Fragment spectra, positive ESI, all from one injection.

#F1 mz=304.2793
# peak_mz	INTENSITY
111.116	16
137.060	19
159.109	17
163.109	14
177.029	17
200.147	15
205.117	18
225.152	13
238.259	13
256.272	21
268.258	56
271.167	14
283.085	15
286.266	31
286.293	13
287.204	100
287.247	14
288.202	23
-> Mass differences fit H2O to 286.266, 2 H2O to 268.258. Observed at 5.1 min.

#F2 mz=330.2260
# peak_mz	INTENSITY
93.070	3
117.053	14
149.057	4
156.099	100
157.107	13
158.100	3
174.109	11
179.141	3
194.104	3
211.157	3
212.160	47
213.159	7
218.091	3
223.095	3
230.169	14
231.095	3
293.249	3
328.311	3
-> Best ion formula, uncertain: C17H32NO5+. Some main peaks are unassigned, so the spectrum may be mixed. Observed at 6.3 min.

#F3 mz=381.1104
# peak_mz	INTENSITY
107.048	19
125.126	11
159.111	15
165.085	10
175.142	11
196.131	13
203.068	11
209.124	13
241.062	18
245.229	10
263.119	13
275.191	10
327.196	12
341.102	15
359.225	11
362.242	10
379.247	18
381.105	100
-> Best ion formula, uncertain: C20H22KO5+. This ion alone may not settle the call. Observed at 6.2 min.

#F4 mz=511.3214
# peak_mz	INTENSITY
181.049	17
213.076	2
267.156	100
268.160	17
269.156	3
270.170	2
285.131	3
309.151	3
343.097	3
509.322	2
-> Ion formula C26H48NaO8+; adduct and structure open. This scan alone may not settle the call. Confidence 0.96. Observed at 3.0 min.
Peaks: m/z 181.049 C9H9O4+

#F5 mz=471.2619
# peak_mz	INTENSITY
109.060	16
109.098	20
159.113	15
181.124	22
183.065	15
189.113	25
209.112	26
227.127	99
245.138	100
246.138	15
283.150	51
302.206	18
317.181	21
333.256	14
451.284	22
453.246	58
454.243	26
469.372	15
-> Not annotated. Observed at 4.7 min.

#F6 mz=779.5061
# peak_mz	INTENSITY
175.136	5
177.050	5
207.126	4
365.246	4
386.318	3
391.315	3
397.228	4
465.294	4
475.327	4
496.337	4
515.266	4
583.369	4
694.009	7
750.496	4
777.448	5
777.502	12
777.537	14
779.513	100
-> Best ion formula, uncertain: C38H76NaO14+. This ion alone may not settle the call. Observed at 6.9 min.

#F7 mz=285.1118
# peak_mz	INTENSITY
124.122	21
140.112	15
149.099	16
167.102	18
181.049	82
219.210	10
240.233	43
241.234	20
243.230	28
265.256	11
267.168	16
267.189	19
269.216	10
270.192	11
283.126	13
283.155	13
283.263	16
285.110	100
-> Likely formula C17H16O4 ([M+H]+, ion C17H17O4+). Some main peaks are unassigned, so the spectrum may be mixed. Observed at 4.8 min.

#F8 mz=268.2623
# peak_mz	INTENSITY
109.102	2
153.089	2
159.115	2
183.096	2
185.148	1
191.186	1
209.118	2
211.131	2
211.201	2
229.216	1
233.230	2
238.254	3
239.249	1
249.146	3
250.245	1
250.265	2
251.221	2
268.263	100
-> Best ion formula, uncertain: C17H34NO+. This scan alone may not settle the call. Observed at 5.2 min.

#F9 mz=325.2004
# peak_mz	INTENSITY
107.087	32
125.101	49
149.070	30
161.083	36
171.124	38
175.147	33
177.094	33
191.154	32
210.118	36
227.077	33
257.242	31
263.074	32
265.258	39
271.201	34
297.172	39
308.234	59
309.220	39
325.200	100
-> Best ion formula, uncertain: C18H29O5+. This ion alone may not settle the call. Some main peaks are unassigned, so the spectrum may be mixed. Observed at 4.5 min.

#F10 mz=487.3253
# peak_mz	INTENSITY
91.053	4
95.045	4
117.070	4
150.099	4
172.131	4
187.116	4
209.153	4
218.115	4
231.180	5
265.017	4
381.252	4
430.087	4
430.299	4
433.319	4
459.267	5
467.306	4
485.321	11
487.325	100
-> Best ion formula, uncertain: C24H48NaO8+. This ion alone may not settle the call. Observed at 5.4 min.

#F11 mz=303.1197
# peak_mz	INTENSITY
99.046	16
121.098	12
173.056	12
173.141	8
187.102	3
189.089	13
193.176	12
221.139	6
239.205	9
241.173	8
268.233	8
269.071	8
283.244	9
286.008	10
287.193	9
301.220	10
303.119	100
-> Best ion formula, uncertain: C15H20NaO5+. This ion alone may not settle the call. Observed at 5.1 min.

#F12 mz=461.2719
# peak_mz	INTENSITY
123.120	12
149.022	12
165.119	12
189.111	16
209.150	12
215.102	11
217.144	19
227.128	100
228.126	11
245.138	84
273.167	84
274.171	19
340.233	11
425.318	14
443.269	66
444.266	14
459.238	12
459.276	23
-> Likely formula C23H40O9 ([M+H]+, ion C23H41O9+). This scan alone may not settle the call. Confidence 0.86. Observed at 5.2 min.
Peaks: m/z 273.167 C14H25O5+; m/z 245.138 C12H21O5+; m/z 227.128 C12H19O4+; m/z 217.144 C11H21O4+; m/z 189.111 C9H17O4+; m/z 149.022 C8H5O3+

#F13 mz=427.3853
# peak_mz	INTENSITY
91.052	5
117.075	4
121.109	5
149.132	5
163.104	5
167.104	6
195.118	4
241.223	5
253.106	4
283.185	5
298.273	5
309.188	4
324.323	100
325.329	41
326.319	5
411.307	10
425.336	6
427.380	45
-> Tentatively carboxymethyl-dimethyl-[3-(octadecanoylamino)propyl]azanium, CCCCCCCCCCCCCCCCCC(=O)NCCC[N+](C)(C)CC(=O)[O-] or a related isomer (C25H50N2O3, [M+H]+). This scan alone may not settle the call. Confidence 0.53. Observed at 6.5 min.
Peaks: m/z 324.323 C21H42NO+; m/z 298.273 C18H36NO2+; m/z 149.132 C11H17+; m/z 91.052 C7H7+
Candidates for C25H50N2O3 [M+H]+, with the chance of each: carboxymethyl-dimethyl-[3-(octadecanoylamino)propyl]azanium, CCCCCCCCCCCCCCCCCC(=O)NCCC[N+](C)(C)CC(=O)[O-]: 53%; CC(C)CCCCCCCCCCCCCCC(=O)NCCC[N+](C)(C)CC(=O)[O-]: 4%; none of these: 43%

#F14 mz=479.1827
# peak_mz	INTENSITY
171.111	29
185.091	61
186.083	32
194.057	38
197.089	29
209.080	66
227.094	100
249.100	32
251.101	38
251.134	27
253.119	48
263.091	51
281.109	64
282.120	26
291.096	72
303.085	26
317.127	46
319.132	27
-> Mass differences fit C6H10O5 to 317.127. Observed at 2.1 min.

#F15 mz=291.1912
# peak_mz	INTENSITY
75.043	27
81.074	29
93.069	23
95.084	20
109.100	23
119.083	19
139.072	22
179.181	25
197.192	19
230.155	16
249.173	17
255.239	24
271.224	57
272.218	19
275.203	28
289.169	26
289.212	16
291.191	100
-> Ion formula C16H28NaO3+; adduct and structure open. This ion alone may not settle the call. Observed at 6.1 min.

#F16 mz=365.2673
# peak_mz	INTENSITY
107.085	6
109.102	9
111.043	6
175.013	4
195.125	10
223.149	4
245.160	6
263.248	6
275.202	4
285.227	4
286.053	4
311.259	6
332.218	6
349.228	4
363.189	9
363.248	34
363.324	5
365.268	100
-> Fragments with one fitting formula: 109.102 C8H13+, 107.085 C8H11+. Observed at 6.4 min.

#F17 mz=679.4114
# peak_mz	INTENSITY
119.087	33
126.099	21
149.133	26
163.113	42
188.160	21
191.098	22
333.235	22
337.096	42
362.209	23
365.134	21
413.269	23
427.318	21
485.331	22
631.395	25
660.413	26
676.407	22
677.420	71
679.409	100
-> Not annotated. Observed at 5.8 min.

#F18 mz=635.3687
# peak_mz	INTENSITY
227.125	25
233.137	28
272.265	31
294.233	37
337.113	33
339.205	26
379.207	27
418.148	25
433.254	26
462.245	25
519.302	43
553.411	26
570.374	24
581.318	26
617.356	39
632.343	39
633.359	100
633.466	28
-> Mass differences fit H2O to 617.356. Observed at 4.8 min.

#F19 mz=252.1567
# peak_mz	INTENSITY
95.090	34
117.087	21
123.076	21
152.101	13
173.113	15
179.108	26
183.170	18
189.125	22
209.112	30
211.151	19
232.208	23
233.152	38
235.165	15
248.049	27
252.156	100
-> Ion formula C12H23NNaO3+; adduct and structure open. This ion alone may not settle the call. Observed at 4.3 min.

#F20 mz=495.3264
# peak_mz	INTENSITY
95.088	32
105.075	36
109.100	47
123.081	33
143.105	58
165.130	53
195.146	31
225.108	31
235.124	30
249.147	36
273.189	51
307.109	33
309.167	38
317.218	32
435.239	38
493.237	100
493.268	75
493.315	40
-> Best ion formula, uncertain: C28H47O7+. This scan alone may not settle the call. Some main peaks are unassigned, so the spectrum may be mixed. Observed at 4.8 min.

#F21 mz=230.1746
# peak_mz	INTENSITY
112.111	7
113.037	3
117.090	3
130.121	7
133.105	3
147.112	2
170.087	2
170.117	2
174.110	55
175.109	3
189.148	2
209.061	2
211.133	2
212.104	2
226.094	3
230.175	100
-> Likely Icaridin, CCC(C)OC(=O)N1CCCCC1CCO (C12H23NO3, [M+H]+). Likely class: Piperidines. Confidence 0.78. Observed at 2.9 min.
Peaks: m/z 230.175 C12H24NO3+ (precursor); m/z 189.148 C10H21O3+ (C2H3N lost); m/z 174.110 C8H16NO3+ (piece *OC(=O)N1CCCCC1CCO); m/z 130.121 C7H16NO+ (piece *N1CCCCC1CCO); m/z 117.090 C6H13O2+; m/z 112.111 C7H14N+
Candidates for C12H23NO3 [M+H]+, with the chance of each: Icaridin, CCC(C)OC(=O)N1CCCCC1CCO: 78%; none of these: 22%

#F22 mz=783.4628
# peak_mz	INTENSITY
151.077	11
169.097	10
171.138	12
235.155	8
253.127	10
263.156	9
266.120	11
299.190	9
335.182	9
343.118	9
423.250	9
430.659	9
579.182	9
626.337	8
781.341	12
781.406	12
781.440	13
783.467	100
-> Best ion formula, uncertain: C36H72NaO16+. This ion alone may not settle the call. Observed at 5.1 min.

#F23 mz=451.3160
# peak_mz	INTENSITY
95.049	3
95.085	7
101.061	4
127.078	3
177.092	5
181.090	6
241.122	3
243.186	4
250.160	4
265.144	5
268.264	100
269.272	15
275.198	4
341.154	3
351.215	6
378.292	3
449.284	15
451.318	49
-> Best ion formula, uncertain: C22H47N2O5S+. This scan alone may not settle the call. Confidence 0.71. Observed at 5.2 min.
Peaks: m/z 451.318 C22H47N2O5S+ (precursor); m/z 268.264 C17H34NO+; m/z 265.144 C12H25O4S+; m/z 177.092 C8H17O2S+; m/z 95.085 C7H11+
Candidates for C22H46N2O5S [M+H]+, with the chance of each: CCCCCCCCCCCCCC(=O)NCCC[N+](C)(C)CC(O)CS(=O)(=O)[O-]: 24%; none of these: 76%

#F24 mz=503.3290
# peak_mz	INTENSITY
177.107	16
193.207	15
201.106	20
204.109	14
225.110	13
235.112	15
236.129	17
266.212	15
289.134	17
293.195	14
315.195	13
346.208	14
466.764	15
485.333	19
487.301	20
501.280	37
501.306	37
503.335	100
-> Best ion formula, uncertain: C28H48NaO6+. This scan alone may not settle the call. Some main peaks are unassigned, so the spectrum may be mixed. Observed at 5.1 min.

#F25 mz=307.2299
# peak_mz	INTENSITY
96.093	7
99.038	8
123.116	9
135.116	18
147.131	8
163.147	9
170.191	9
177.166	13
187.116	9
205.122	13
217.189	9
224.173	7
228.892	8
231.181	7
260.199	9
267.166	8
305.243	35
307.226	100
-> Unassigned. Observed at 6.9 min.

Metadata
Sample origin: Homo sapiens
MS platform: maXis
Preparation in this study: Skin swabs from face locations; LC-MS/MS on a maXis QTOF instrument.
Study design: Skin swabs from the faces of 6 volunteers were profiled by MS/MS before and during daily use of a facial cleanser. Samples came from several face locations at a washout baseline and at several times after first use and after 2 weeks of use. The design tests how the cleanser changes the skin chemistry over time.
Run details: material: facial skin swab; treatment: Colgate facial cleanser; time: day 1, 8 hours after first use
Dataset: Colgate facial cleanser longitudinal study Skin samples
